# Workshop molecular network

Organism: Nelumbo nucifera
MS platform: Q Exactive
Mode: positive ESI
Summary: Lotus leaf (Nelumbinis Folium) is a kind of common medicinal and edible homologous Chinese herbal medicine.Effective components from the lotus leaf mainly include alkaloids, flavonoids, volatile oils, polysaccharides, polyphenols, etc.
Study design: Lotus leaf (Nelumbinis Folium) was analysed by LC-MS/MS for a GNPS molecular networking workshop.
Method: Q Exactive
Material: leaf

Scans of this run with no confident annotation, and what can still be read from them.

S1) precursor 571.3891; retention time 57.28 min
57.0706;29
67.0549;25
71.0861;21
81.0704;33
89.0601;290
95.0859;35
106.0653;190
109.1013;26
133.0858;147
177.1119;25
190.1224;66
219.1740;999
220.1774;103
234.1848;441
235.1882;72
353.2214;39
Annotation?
Low-mass fragments fit 133.0858 C6H13O3+, 106.0653 C7H8N+, 89.0601 C4H9O2+.

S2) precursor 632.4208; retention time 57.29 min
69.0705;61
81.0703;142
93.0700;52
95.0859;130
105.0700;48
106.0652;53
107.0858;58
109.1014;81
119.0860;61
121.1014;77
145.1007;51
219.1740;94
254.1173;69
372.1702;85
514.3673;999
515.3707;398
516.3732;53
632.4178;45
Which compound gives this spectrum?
Low-mass fragments fit 121.1014 C9H13+, 119.0860 C9H11+, 109.1014 C8H13+, 107.0858 C8H11+, 106.0652 C7H8N+, 95.0859 C7H11+, 93.0700 C7H9+, 81.0703 C6H9+.

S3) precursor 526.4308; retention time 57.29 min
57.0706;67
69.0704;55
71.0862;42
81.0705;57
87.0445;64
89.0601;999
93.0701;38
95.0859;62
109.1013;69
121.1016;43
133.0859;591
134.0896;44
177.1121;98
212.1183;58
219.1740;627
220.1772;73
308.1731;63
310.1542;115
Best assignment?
Tentative composition C27H60NO8+. This spectrum alone may not be enough to confirm it. Estimated probability 0.76.
Peak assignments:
57.0706 = C4H9+
69.0704 = C5H9+
71.0862 = C5H11+
81.0705 = C6H9+
87.0445 = C4H7O2+
95.0859 = C7H11+
109.1013 = C8H13+
121.1016 = C9H13+
219.1740 = C15H23O+
Possible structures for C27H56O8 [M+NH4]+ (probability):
CCCCCCCCCCCCCOCCOCCOCCOCCOCCOCCOCCO, p=0.13
CC(C)CCCCCCCCCCOCCOCCOCCOCCOCCOCCOCCO, p=0.10
something else, p=0.77

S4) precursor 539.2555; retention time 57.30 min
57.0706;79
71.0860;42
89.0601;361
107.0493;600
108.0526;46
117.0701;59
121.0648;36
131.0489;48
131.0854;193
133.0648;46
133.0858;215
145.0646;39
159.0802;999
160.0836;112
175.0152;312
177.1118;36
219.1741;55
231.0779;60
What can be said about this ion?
Low-mass fragments fit 159.0802 C11H11O+, 133.0858 C6H13O3+, 131.0854 C10H11+, 117.0701 C9H9+, 107.0493 C7H7O+, 89.0601 C4H9O2+.

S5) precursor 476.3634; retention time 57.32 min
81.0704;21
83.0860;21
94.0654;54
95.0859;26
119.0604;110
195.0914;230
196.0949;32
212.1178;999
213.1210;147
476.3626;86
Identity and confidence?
Tentative composition C31H46N3O+. Estimated probability 0.58.
Peak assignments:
94.0654 = C6H8N+
119.0604 = C7H7N2+
195.0914 = C13H11N2+
212.1178 = C13H14N3+
476.3626 = precursor

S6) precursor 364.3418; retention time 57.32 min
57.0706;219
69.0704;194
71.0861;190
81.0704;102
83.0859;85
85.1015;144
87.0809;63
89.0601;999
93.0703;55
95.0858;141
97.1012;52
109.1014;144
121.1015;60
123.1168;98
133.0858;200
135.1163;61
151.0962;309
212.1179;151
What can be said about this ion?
Tentatively 2-[2-(2-tetradecoxyethoxy)ethoxy]ethanol, CCCCCCCCCCCCCCOCCOCCOCCO or a related isomer (C20H42O4, [M+NH4]+). Class: Organooxygen compounds. Estimated probability 0.52.
Peak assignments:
57.0706 = C4H9+
69.0704 = C5H9+
71.0861 = C5H11+
81.0704 = C6H9+
83.0859 = C6H11+
85.1015 = C6H13+
87.0809 = C5H11O+
93.0703 = C7H9+
95.0858 = C7H11+
97.1012 = C7H13+
109.1014 = C8H13+
121.1015 = C9H13+
123.1168 = C9H15+
135.1163 = C10H15+
151.0962 = C6H15O4+
Possible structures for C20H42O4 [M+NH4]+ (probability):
2-[2-(2-tetradecoxyethoxy)ethoxy]ethanol, CCCCCCCCCCCCCCOCCOCCOCCO, p=0.36
something else, p=0.64

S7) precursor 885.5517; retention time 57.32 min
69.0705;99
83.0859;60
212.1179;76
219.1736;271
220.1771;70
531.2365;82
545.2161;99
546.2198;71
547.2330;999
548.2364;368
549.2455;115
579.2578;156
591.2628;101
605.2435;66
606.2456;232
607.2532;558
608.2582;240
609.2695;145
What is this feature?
Tentative composition C55H73N4O6+. A better scan would help confirm this.

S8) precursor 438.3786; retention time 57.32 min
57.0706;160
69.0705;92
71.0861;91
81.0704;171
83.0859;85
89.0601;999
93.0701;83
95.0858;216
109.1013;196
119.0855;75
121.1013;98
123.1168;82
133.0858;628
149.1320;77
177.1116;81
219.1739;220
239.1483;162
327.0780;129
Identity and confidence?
Tentative composition C23H52NO6+. A better scan would help confirm this. Estimated probability 0.69.
Peak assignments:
57.0706 = C4H9+
69.0705 = C5H9+
71.0861 = C5H11+
81.0704 = C6H9+
83.0859 = C6H11+
93.0701 = C7H9+
95.0858 = C7H11+
109.1013 = C8H13+
119.0855 = C9H11+
121.1013 = C9H13+
123.1168 = C9H15+
149.1320 = C11H17+
219.1739 = C15H23O+
239.1483 = C10H23O6+

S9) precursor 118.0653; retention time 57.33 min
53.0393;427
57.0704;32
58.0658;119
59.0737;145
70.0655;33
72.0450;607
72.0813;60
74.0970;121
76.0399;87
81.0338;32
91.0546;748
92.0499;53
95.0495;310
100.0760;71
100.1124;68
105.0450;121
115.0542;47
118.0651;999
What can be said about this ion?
Composition C8H8N+; not identified further.

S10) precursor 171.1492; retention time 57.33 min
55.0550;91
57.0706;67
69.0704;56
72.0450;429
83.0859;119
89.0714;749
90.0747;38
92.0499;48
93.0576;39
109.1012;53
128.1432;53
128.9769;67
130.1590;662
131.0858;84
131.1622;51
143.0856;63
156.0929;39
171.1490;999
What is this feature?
Tentatively 3-Cyclohexyl-1,1-dimethylurea, CN(C)C(=O)NC1CCCCC1 (C9H18N2O, [M+H]+). Estimated probability 0.51.
Peak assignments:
55.0550 = C4H7+
57.0706 = C4H9+
69.0704 = C5H9+
72.0450 = C3H6NO+ (loss of C6H13N)
83.0859 = C6H11+ (loss of C3H8N2O)
89.0714 = C3H9N2O+ (loss of C6H10)
92.0499 = C6H6N+ (loss of C3H13NO)
109.1012 = C8H13+ (loss of CH6N2O)
128.1432 = C8H18N+ (loss of HNCO)
171.1490 = precursor
Possible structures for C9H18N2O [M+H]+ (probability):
3-Cyclohexyl-1,1-dimethylurea, CN(C)C(=O)NC1CCCCC1, p=0.51
something else, p=0.49

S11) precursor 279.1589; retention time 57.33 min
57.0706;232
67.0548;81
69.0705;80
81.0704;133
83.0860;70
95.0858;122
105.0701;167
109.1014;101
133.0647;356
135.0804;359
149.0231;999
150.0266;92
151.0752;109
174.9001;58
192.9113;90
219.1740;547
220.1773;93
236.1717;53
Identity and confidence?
Ion C16H23O4+, likely [M+H]+ of C16H22O4; structure open. Estimated probability 0.84.
Peak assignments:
57.0706 = C4H9+
67.0548 = C5H7+
69.0705 = C5H9+
81.0704 = C6H9+
83.0860 = C6H11+
95.0858 = C7H11+
105.0701 = C8H9+
109.1014 = C8H13+
133.0647 = C9H9O+
135.0804 = C9H11O+
149.0231 = C8H5O3+
151.0752 = C9H11O2+

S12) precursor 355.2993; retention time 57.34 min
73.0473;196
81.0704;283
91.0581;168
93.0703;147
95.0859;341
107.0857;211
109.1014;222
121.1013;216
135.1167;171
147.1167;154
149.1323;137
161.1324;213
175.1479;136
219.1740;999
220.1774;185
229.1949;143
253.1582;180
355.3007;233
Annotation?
Ion C25H39O+, likely [M+H]+ of C25H38O; structure open. Estimated probability 0.77.
Peak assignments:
81.0704 = C6H9+
93.0703 = C7H9+
95.0859 = C7H11+
107.0857 = C8H11+
109.1014 = C8H13+
121.1013 = C9H13+
135.1167 = C10H15+
147.1167 = C11H15+
149.1323 = C11H17+
161.1324 = C12H17+
175.1479 = C13H19+
219.1740 = C15H23O+
229.1949 = C17H25+
355.3007 = precursor

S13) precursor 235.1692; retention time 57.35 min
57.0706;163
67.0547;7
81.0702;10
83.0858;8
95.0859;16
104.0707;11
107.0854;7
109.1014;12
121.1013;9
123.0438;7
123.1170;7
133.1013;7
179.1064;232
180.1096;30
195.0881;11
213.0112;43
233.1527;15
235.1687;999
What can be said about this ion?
Tentatively 3,5-Ditert-butyl-4-hydroxybenzaldehyde, CC(C)(C)c1cc(C=O)cc(C(C)(C)C)c1O or a related isomer (C15H22O2, [M+H]+). Estimated probability 0.55.
Peak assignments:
57.0706 = C4H9+
81.0702 = C6H9+
95.0859 = C7H11+
109.1014 = C8H13+
179.1064 = C11H15O2+ (loss of C4H8)
235.1687 = precursor
Possible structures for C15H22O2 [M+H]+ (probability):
3,5-Ditert-butyl-4-hydroxybenzaldehyde, CC(C)(C)c1cc(C=O)cc(C(C)(C)C)c1O, p=0.42
3,5-Di-tert-butylsalicylaldehyde, CC(C)(C)c1cc(C=O)c(O)c(C(C)(C)C)c1, p=0.06
something else, p=0.52

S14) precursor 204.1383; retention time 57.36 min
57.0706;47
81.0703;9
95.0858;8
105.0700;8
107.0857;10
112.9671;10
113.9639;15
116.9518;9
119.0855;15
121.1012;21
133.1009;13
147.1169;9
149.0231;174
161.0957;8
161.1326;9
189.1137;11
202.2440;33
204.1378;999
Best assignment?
Tentative composition C13H18NO+.

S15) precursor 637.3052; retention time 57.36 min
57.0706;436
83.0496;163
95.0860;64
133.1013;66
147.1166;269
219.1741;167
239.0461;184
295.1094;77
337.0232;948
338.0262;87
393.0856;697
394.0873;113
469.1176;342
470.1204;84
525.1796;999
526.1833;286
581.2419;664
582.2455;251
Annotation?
Tentative composition C33H51O8P2+. Estimated probability 0.58.
Peak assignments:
57.0706 = C4H9+
83.0496 = C5H7O+
95.0860 = C7H11+
133.1013 = C10H13+
147.1166 = C11H15+
219.1741 = C15H23O+
239.0461 = C11H12O4P+
295.1094 = C15H20O4P+
337.0232 = C11H15O8P2+
393.0856 = C15H23O8P2+
469.1176 = C21H27O8P2+
525.1796 = C25H35O8P2+
581.2419 = C29H43O8P2+ (loss of C4H8)
Possible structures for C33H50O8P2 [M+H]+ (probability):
CC(C)(C)c1ccc(OP2(=O)OCC3(CO2)COP(=O)(Oc2ccc(C(C)(C)C)cc2C(C)(C)C)OC3)c(C(C)(C)C)c1, p=0.34
something else, p=0.66

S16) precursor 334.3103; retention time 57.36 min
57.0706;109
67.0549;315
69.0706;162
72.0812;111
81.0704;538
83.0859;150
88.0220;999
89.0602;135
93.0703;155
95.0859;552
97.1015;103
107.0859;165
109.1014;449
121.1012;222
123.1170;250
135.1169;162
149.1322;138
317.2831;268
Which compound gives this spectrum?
Composition C22H40NO+; not identified further. Estimated probability 1.00.
Peak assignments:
57.0706 = C4H9+
67.0549 = C5H7+
69.0706 = C5H9+
72.0812 = C4H10N+
81.0704 = C6H9+
83.0859 = C6H11+
93.0703 = C7H9+
95.0859 = C7H11+
97.1015 = C7H13+
107.0859 = C8H11+
109.1014 = C8H13+
121.1012 = C9H13+
123.1170 = C9H15+
135.1169 = C10H15+
149.1322 = C11H17+

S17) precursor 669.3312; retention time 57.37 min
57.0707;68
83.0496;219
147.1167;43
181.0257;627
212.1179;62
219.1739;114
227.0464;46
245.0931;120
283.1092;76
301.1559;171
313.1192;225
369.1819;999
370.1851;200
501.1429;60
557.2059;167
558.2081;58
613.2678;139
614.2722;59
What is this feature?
Tentative composition C34H55O9P2+. Estimated probability 0.57.
Peak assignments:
57.0707 = C4H9+
83.0496 = C5H7O+
147.1167 = C11H15+
181.0257 = C5H10O5P+
219.1739 = C15H23O+
227.0464 = C10H12O4P+
245.0931 = C11H18O4P+
283.1092 = C14H20O4P+
301.1559 = C15H26O4P+
369.1819 = C19H30O5P+
501.1429 = C22H31O9P2+
557.2059 = C26H39O9P2+
613.2678 = C30H47O9P2+ (loss of C4H8)

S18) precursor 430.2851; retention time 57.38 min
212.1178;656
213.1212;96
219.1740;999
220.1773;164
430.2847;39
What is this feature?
Tentative composition C28H36N3O+. Estimated probability 0.63.
Peak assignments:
212.1178 = C13H14N3+
219.1740 = C15H23O+
430.2847 = precursor
Possible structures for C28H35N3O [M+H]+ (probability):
CC(C)(C)c1cc(CNC(=Nc2ccccc2)Nc2ccccc2)cc(C(C)(C)C)c1O (in silico), p=0.13
something else, p=0.87

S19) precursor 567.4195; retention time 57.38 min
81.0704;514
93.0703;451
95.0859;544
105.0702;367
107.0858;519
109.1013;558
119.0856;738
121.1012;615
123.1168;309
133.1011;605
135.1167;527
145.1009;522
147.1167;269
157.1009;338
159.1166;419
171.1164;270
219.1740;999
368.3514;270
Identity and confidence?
Ion C40H55O2+, likely [M+H]+ of C40H54O2; structure open. Class: Prenol lipids. Estimated probability 0.86.
Peak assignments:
81.0704 = C6H9+
93.0703 = C7H9+
95.0859 = C7H11+
105.0702 = C8H9+
107.0858 = C8H11+
109.1013 = C8H13+
119.0856 = C9H11+
121.1012 = C9H13+
123.1168 = C9H15+
133.1011 = C10H13+
135.1167 = C10H15+
145.1009 = C11H13+
147.1167 = C11H15+
157.1009 = C12H13+
159.1166 = C12H15+
171.1164 = C13H15+
219.1740 = C15H23O+

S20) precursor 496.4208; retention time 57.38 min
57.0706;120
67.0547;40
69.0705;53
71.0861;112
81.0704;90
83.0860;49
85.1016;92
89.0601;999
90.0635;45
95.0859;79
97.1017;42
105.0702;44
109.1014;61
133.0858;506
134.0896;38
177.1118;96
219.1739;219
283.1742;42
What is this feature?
Tentatively 3,6,9,12,15,18-Hexaoxadotriacontan-1-ol, CCCCCCCCCCCCCCOCCOCCOCCOCCOCCOCCO or a related isomer (C26H54O7, [M+NH4]+). Class: Organooxygen compounds. A better scan would help confirm this. Estimated probability 0.58.
Peak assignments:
57.0706 = C4H9+
69.0705 = C5H9+
71.0861 = C5H11+
81.0704 = C6H9+
83.0860 = C6H11+
85.1016 = C6H13+
95.0859 = C7H11+
97.1017 = C7H13+
105.0702 = C8H9+
109.1014 = C8H13+
219.1739 = C15H23O+
Possible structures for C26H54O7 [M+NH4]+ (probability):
3,6,9,12,15,18-Hexaoxadotriacontan-1-ol, CCCCCCCCCCCCCCOCCOCCOCCOCCOCCOCCO, p=0.58
something else, p=0.42

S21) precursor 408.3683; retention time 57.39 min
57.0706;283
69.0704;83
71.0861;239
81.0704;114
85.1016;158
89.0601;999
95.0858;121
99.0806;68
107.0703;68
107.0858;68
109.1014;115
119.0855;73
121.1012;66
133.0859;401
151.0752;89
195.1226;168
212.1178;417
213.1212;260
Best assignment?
Ion C22H50NO5+, likely [M+NH4]+ of C22H46O5; structure open. A better scan would help confirm this. Estimated probability 0.83.
Peak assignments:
57.0706 = C4H9+
69.0704 = C5H9+
71.0861 = C5H11+
81.0704 = C6H9+
85.1016 = C6H13+
95.0858 = C7H11+
99.0806 = C6H11O+
107.0703 = C4H11O3+
107.0858 = C8H11+
109.1014 = C8H13+
119.0855 = C9H11+
121.1012 = C9H13+
195.1226 = C8H19O5+
Possible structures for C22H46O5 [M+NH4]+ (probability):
2-[2-[2-(2-tetradecoxyethoxy)ethoxy]ethoxy]ethanol, CCCCCCCCCCCCCCOCCOCCOCCOCCO, p=0.36
something else, p=0.64

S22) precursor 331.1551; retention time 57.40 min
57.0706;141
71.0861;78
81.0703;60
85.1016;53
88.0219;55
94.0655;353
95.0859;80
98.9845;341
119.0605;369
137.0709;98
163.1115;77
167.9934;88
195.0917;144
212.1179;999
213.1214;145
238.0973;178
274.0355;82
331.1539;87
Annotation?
Tentative composition C20H19N4O+. Estimated probability 0.69.
Peak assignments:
57.0706 = C4H9+
71.0861 = C5H11+
81.0703 = C6H9+
94.0655 = C6H8N+
95.0859 = C7H11+
119.0605 = C7H7N2+
137.0709 = C7H9N2O+
195.0917 = C13H11N2+
212.1179 = C13H14N3+
238.0973 = C14H12N3O+ (loss of C6H7N)
331.1539 = precursor
Possible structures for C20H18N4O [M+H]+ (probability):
1-(N,N'-diphenylcarbamimidoyl)-3-phenylurea, O=C(NC(=Nc1ccccc1)Nc1ccccc1)Nc1ccccc1, p=0.34
something else, p=0.66

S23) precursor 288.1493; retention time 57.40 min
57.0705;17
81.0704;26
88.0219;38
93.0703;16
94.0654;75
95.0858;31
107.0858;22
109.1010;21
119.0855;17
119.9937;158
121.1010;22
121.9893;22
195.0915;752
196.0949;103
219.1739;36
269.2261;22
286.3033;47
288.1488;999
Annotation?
Tentatively Triphenylguanidine, c1ccc(N=C(Nc2ccccc2)Nc2ccccc2)cc1 or a related isomer (C19H17N3, [M+H]+). Class: Benzene and substituted derivatives. Estimated probability 0.56.
Peak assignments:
94.0654 = C6H8N+
95.0858 = C7H11+
195.0915 = C13H11N2+ (loss of C6H7N)
288.1488 = precursor
Possible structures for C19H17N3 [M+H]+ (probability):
Triphenylguanidine, c1ccc(N=C(Nc2ccccc2)Nc2ccccc2)cc1, p=0.46
C.I. Basic Red 9, N=C1C=CC(=C(c2ccc(N)cc2)c2ccc(N)cc2)C=C1, p=0.03
something else, p=0.51

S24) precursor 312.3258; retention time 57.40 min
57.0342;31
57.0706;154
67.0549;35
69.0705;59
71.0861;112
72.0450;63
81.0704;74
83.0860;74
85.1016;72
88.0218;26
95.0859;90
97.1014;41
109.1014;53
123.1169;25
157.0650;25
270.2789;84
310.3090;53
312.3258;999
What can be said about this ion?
Ion C20H42NO+, likely [M+H]+ of C20H41NO; structure open. Estimated probability 0.81.
Peak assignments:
57.0342 = C3H5O+
57.0706 = C4H9+
67.0549 = C5H7+
69.0705 = C5H9+
71.0861 = C5H11+
72.0450 = C3H6NO+
81.0704 = C6H9+
83.0860 = C6H11+
85.1016 = C6H13+
95.0859 = C7H11+
97.1014 = C7H13+
109.1014 = C8H13+
123.1169 = C9H15+
270.2789 = C17H36NO+ (loss of C3H6)
312.3258 = precursor

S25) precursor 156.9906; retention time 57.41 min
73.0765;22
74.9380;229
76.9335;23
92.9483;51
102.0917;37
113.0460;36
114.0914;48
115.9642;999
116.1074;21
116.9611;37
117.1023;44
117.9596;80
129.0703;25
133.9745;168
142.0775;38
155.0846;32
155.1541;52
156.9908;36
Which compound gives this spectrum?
Likely inorganic or metal-containing ion. Estimated probability 0.80.
